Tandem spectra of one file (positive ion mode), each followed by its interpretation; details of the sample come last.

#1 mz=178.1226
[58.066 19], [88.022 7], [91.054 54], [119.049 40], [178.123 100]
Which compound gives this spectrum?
Tentatively trimethyl(phenacyl)azanium, C[N+](C)(C)CC(=O)c1ccccc1 (C11H16NO, [M]+). Elutes at 1129 s.
Annotated peaks: 58.066 C3H8N+; 91.054 C7H7+ (loss of C4H9NO); 119.049 C8H7O+ (loss of C3H9N); 178.123 precursor
Candidates for C11H16NO [M]+, with the chance of each: trimethyl(phenacyl)azanium, C[N+](C)(C)CC(=O)c1ccccc1 0.51; not listed 0.49

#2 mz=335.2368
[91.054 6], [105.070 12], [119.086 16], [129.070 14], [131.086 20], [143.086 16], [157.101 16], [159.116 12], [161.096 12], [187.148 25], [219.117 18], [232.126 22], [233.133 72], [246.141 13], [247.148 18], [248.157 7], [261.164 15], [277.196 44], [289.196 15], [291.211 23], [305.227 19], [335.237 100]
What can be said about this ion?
Best ion formula, uncertain: C24H31O+. This scan alone may not settle the call. Elutes at 1121 s.
Annotated peaks: 91.054 C7H7+; 105.070 C8H9+; 119.086 C9H11+; 129.070 C10H9+; 131.086 C10H11+; 143.086 C11H11+; 157.101 C12H13+; 159.116 C12H15+; 161.096 C11H13O+; 187.148 C14H19+; 219.117 C17H15+; 233.133 C18H17+; 246.141 C19H18+•; 247.148 C19H19+ (loss of C5H12O); 261.164 C20H21+ (loss of C4H10O); 277.196 C21H25+ (loss of C3H6O); 289.196 C22H25+ (loss of C2H6O); 291.211 C22H27+ (loss of C2H4O); 305.227 C23H29+ (loss of CH2O); 335.237 precursor

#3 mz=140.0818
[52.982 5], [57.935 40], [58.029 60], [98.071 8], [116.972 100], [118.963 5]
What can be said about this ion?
Best ion formula, uncertain: C6H10N3O+. Some main peaks are unassigned, so the spectrum may be mixed. Elutes at 1128 s.

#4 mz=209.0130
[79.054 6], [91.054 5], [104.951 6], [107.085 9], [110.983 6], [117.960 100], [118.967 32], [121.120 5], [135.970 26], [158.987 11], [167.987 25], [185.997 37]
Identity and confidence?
Reads as inorganic or metal-containing ion. Elutes at 1124 s.

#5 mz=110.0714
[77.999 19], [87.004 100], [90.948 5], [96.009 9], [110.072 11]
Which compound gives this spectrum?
Best ion formula, uncertain: C5H8N3+. This scan alone may not settle the call. Some main peaks are unassigned, so the spectrum may be mixed. Elutes at 1128 s.

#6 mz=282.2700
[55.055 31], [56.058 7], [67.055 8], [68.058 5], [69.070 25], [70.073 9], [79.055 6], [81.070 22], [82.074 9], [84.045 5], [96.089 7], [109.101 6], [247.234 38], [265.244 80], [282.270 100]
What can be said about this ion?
Precursor loses NH3 to 265.244, H2O + NH3 to 247.234. Fragments with one fitting formula: 81.070 C6H9+, 79.055 C6H7+, 69.070 C5H9+, 67.055 C5H7+, 55.055 C4H7+. No confident formula. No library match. Elutes at 1158 s.

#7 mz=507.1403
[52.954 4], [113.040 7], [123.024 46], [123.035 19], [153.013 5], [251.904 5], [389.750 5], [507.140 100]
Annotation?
Likely formula C32H20F2O4 ([M+H]+, ion C32H21F2O4+). Elutes at 1160 s.
Annotated peaks: 113.040 C6H6FO+; 123.024 C7H4FO+; 507.140 precursor
Candidates for C32H20F2O4 [M+H]+, with the chance of each: O=C(c1ccc(F)cc1)c1ccc(Oc2ccc(Oc3ccc(C(=O)c4ccc(F)cc4)cc3)cc2)cc1 0.17; O=C(c1ccc(F)cc1)c1ccc(Oc2cccc(Oc3ccc(C(=O)c4ccc(F)cc4)cc3)c2)cc1 (in silico) 0.10; not listed 0.73

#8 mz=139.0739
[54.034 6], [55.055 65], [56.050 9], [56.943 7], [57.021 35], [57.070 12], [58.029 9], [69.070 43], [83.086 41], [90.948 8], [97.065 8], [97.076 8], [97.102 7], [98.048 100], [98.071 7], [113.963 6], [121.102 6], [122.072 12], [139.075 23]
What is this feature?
Best ion formula, uncertain: C8H11O2+. Elutes at 1148 s.
Annotated peaks: 55.055 C4H7+ (loss of C4H4O2); 57.070 C4H9+ (loss of C4H2O2); 69.070 C5H9+ (loss of C3H2O2); 83.086 C6H11+ (loss of C2O2); 97.065 C6H9O+ (loss of C2H2O); 139.075 precursor

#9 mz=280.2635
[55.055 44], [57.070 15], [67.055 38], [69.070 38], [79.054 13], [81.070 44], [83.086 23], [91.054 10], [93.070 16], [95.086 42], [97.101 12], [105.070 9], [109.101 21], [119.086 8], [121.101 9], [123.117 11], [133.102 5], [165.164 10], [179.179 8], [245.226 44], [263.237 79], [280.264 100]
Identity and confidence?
Tentatively the lipid FA 18:1;O amide (C18H35NO2, [M+H-H2O]+). Elutes at 1154 s.
Annotated peaks: 55.055 C4H7+; 57.070 C4H9+; 67.055 C5H7+; 69.070 C5H9+; 79.054 C6H7+; 81.070 C6H9+; 83.086 C6H11+; 91.054 C7H7+; 93.070 C7H9+; 95.086 C7H11+; 97.101 C7H13+; 105.070 C8H9+; 109.101 C8H13+; 119.086 C9H11+; 121.101 C9H13+; 123.117 C9H15+; 133.102 C10H13+; 165.164 C12H21+; 179.179 C13H23+; 245.226 C18H29+ (loss of H2O + NH3); 263.237 C18H31O+ (loss of NH3); 280.264 precursor

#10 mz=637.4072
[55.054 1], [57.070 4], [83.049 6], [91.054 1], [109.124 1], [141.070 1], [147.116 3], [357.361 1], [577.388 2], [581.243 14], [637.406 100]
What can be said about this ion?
Precursor loses C2H4O2 to 577.388. Fragments with one fitting formula: 141.070 C11H9+, 91.054 C7H7+, 83.049 C5H7O+, 57.070 C4H9+, 55.054 C4H7+. No confident formula. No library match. Elutes at 1169 s.

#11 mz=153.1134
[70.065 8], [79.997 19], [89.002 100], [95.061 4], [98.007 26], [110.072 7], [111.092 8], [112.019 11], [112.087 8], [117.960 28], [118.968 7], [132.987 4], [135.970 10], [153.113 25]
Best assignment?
The ion is C7H13N4+. This scan alone may not settle the call. Some main peaks are unassigned, so the spectrum may be mixed. Elutes at 1169 s.

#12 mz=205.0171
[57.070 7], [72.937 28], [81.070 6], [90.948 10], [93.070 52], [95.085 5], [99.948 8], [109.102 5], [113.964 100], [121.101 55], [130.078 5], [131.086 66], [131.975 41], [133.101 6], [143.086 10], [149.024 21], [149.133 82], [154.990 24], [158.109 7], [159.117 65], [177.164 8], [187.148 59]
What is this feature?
Reads as iron adduct ion (FeC7H9N4+). This scan alone may not settle the call. Elutes at 1135 s.

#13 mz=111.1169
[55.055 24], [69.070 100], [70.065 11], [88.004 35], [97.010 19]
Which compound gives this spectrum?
Precursor loses C3H6 to 69.070, C4H8 to 55.055. Fragments with one fitting formula: 69.070 C5H9+, 55.055 C4H7+. No confident formula. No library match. Elutes at 1160 s.

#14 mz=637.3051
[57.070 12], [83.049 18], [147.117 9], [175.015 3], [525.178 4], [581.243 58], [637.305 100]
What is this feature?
Best ion formula, uncertain: C33H51O8P2+. This ion alone may not settle the call. Elutes at 1171 s.
Annotated peaks: 57.070 C4H9+; 83.049 C5H7O+; 147.117 C11H15+; 175.015 C6H8O4P+; 581.243 C29H43O8P2+ (loss of C4H8); 637.305 precursor

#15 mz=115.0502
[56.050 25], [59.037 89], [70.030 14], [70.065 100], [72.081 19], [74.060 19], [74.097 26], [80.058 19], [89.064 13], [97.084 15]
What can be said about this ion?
Best ion formula, uncertain: C4H7N2O2+. Elutes at 1166 s.

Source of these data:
Organism: Camellia sinensis
Instrument: Thermo Q-Exactive Focus
Material: dark tea leaves
Time: 2 years storage
Treatment: Qingzhuan brick tea
Factory: Xinding Biological Technology Co. Ltd
Data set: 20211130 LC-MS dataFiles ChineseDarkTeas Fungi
